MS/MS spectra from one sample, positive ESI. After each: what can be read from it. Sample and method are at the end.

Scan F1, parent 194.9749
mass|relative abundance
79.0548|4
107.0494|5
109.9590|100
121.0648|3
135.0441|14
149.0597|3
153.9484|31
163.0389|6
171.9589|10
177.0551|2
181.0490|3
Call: Likely inorganic or metal-containing ion. It comes off at 0.5 min.

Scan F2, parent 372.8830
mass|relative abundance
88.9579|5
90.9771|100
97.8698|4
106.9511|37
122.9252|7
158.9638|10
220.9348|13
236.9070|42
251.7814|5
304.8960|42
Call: Likely inorganic or metal-containing ion. It comes off at 0.6 min.

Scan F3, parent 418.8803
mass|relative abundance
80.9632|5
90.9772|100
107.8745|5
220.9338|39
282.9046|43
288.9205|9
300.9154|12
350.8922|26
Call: Likely inorganic or metal-containing ion. It comes off at 0.6 min.

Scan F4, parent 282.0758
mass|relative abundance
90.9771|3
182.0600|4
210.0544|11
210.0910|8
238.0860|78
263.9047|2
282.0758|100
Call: Likely formula C16H11NO4 ([M+H]+, ion C16H12NO4+). It comes off at 0.7 min.
Peak assignments: 182.0600 C12H8NO+; 210.0910 C14H12NO+; 238.0860 C15H12NO2+; 282.0758 precursor

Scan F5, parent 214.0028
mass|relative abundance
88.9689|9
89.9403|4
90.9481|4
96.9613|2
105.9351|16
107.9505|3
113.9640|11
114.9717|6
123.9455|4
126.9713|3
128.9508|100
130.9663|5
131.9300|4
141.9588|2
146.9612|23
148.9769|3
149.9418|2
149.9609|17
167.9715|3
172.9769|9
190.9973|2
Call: Likely inorganic or metal-containing ion. It comes off at 0.7 min.

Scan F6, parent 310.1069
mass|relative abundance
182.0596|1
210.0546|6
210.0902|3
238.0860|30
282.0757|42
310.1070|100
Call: Tentative composition C18H16NO4+. It comes off at 2.9 min.
Peak assignments: 210.0546 C13H8NO2+; 238.0860 C15H12NO2+; 282.0757 C16H12NO4+; 310.1070 precursor

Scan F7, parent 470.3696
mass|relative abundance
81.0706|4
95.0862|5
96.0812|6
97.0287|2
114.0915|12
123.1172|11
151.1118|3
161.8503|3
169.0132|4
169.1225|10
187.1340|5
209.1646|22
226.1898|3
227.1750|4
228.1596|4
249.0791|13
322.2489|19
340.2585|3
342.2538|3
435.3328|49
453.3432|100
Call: [M+NH4]+ of C24H44N4O4; best candidate, uncertain: O=C1CCCCCNC(=O)CCCCCNC(=O)CCCCCNC(=O)CCCCCN1. It comes off at 3.3 min.
Peak assignments: 81.0706 C6H9+; 95.0862 C7H11+; 96.0812 C6H10N+; 114.0915 C6H12NO+; 123.1172 C9H15+; 169.1225 C10H17O2+; 187.1340 C10H19O3+; 209.1646 C12H21N2O+; 228.1596 C12H22NO3+; 322.2489 C18H32N3O2+; 435.3328 C24H43N4O3+; 453.3432 C24H45N4O4+
Candidates for C24H44N4O4 [M+NH4]+, with the chance of each: O=C1CCCCCNC(=O)CCCCCNC(=O)CCCCCNC(=O)CCCCCN1, p=0.61; none of these, p=0.39

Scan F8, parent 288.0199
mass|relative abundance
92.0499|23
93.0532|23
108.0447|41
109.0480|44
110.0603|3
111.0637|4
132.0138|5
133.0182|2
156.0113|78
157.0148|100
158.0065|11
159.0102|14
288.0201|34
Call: Ion formula C10H11ClN3O3S+; adduct and structure open. It comes off at 3.6 min.
Peak assignments: 92.0499 C6H6N+; 108.0447 C6H6NO+; 156.0113 C6H6NO2S+; 159.0102 C4H5N3O2S+•; 288.0201 precursor

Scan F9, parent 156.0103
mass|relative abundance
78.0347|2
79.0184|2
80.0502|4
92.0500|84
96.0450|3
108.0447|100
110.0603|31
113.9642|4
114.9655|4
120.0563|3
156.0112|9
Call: Likely Sulfanilic acid, Nc1ccc(S(=O)(=O)O)cc1 (C6H7NO3S, [M+H-H2O]+). It comes off at 3.6 min.
Peak assignments: 80.0502 C5H6N+; 92.0500 C6H6N+ from *c1ccc(N)cc1; 108.0447 C6H6NO+; 156.0112 precursor
Candidates for C6H7NO3S [M+H-H2O]+, with the chance of each: Sulfanilic acid, Nc1ccc(S(=O)(=O)O)cc1, p=0.85; none of these, p=0.15

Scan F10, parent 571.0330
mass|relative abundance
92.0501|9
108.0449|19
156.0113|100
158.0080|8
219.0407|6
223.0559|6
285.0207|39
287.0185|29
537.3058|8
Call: No annotation. It comes off at 3.6 min.

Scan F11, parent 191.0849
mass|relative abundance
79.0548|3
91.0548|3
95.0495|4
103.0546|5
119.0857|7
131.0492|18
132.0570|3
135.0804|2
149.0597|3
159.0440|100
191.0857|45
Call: Ion formula C15H11+; adduct and structure open. Possibly formed in the source. It comes off at 4.0 min.

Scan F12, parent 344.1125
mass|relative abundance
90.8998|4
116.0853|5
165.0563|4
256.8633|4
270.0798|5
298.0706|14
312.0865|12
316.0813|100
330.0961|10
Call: Likely formula C18H17NO6 ([M+H]+, ion C18H18NO6+). It comes off at 4.1 min.
Peak assignments: 298.0706 C16H12NO5+; 312.0865 C17H14NO5+; 316.0813 C16H14NO6+

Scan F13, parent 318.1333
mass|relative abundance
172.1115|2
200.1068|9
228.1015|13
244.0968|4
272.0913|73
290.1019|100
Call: Likely formula C17H19NO5 ([M+H]+, ion C17H20NO5+). It comes off at 4.4 min.
Peak assignments: 200.1068 C13H14NO+; 228.1015 C14H14NO2+; 290.1019 C15H16NO5+

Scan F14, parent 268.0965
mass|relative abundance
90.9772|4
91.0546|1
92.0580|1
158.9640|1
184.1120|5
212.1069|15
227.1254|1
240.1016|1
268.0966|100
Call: Ion formula C16H14NO3+; adduct and structure open. Likely class: Coumarins and derivatives. It comes off at 5.0 min.
Peak assignments: 91.0546 C7H7+; 184.1120 C13H14N+; 212.1069 C14H14NO+; 240.1016 C15H14NO2+; 268.0966 precursor
Candidates for C16H15NO4 [M+H-H2O]+, with the chance of each: Coumarin 343, O=C(O)c1cc2cc3c4c(c2oc1=O)CCCN4CCC3, p=0.30; none of these, p=0.70

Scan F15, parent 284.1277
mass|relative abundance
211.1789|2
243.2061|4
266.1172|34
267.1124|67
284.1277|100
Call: Tentative composition C17H18NO3+. It comes off at 5.1 min.

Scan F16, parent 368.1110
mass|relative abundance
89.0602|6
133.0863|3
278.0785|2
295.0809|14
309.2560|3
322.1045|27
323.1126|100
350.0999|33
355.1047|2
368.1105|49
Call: Unassigned. It comes off at 5.3 min.

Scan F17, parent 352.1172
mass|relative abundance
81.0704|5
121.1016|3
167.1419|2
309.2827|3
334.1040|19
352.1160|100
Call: No annotation. It comes off at 5.4 min.

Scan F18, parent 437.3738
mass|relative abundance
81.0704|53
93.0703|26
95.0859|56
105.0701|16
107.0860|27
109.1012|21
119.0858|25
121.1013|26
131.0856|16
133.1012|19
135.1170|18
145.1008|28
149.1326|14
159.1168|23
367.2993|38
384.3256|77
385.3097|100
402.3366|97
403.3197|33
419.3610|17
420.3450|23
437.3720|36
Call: Formula candidates: C26H49N2O3+ (score 0.92, explains 69%). The first would be C26H48N2O3 as [M+H]+. Assuming C26H49N2O3+: assigned ions: 402.3366 C26H44NO2+, 384.3256 C26H42NO+, 159.1168 C12H15+, 149.1326 C11H17+, 145.1008 C11H13+, 135.1170 C10H15+, 133.1012 C10H13+, 131.0856 C10H11+, 121.1013 C9H13+, 119.0858 C9H11+, 109.1012 C8H13+, 107.0860 C8H11+, 105.0701 C8H9+, 95.0859 C7H11+, 93.0703 C7H9+, 81.0704 C6H9+. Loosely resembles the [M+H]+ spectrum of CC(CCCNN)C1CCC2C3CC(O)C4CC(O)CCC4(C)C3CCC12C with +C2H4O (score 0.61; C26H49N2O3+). It comes off at 6.0 min.

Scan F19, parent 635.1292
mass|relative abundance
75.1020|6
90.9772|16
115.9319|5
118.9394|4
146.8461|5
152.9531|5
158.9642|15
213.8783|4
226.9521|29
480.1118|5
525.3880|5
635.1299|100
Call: Likely inorganic or metal-containing ion. It comes off at 8.5 min.

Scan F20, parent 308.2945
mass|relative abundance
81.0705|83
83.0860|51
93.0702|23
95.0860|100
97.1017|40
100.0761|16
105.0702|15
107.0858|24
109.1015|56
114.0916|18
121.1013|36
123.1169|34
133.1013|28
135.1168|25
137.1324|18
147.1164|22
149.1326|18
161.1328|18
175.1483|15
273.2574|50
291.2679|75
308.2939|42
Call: A weak lead: FA 20:2 amide, C20H37NO, [M+H]+. It comes off at 8.7 min.
Peak assignments: 81.0705 C6H9+; 83.0860 C6H11+; 93.0702 C7H9+; 95.0860 C7H11+; 97.1017 C7H13+; 100.0761 C5H10NO+; 105.0702 C8H9+; 107.0858 C8H11+; 109.1015 C8H13+; 114.0916 C6H12NO+; 121.1013 C9H13+; 123.1169 C9H15+; 133.1013 C10H13+; 135.1168 C10H15+; 137.1324 C10H17+; 147.1164 C11H15+; 149.1326 C11H17+; 161.1328 C12H17+; 273.2574 C20H33+; 291.2679 C20H35O+; 308.2939 precursor

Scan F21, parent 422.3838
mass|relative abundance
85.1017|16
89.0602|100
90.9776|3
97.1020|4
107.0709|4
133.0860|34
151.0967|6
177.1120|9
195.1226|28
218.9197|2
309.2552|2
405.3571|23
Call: [M+NH4]+ of C23H48O5; a weak lead is 2-[2-[2-(2-pentadecoxyethoxy)ethoxy]ethoxy]ethanol, CCCCCCCCCCCCCCCOCCOCCOCCOCCO or something close to it. It comes off at 9.4 min.
Peak assignments: 85.1017 C6H13+; 151.0967 C6H15O4+; 195.1226 C8H19O5+; 405.3571 C23H49O5+
Candidates for C23H48O5 [M+NH4]+, with the chance of each: 2-[2-[2-(2-pentadecoxyethoxy)ethoxy]ethoxy]ethanol, CCCCCCCCCCCCCCCOCCOCCOCCOCCO, p=0.56; none of these, p=0.44

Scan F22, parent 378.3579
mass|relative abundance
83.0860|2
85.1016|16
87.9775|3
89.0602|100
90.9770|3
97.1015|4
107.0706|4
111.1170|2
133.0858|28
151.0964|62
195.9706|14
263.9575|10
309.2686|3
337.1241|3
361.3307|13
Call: [M+NH4]+ of C21H44O4; a weak lead is 2-[2-(2-pentadecoxyethoxy)ethoxy]ethanol, CCCCCCCCCCCCCCCOCCOCCOCCO or something close to it. It comes off at 9.4 min.
Peak assignments: 85.1016 C6H13+; 107.0706 C4H11O3+; 151.0964 C6H15O4+
Candidates for C21H44O4 [M+NH4]+, with the chance of each: 2-[2-(2-pentadecoxyethoxy)ethoxy]ethanol, CCCCCCCCCCCCCCCOCCOCCOCCO, p=0.65; none of these, p=0.35

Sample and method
Acquired on: Q Exactive
This injection: method: C18 reverse phase, positive mode, Q Exactive; run type: pooled QC
Study: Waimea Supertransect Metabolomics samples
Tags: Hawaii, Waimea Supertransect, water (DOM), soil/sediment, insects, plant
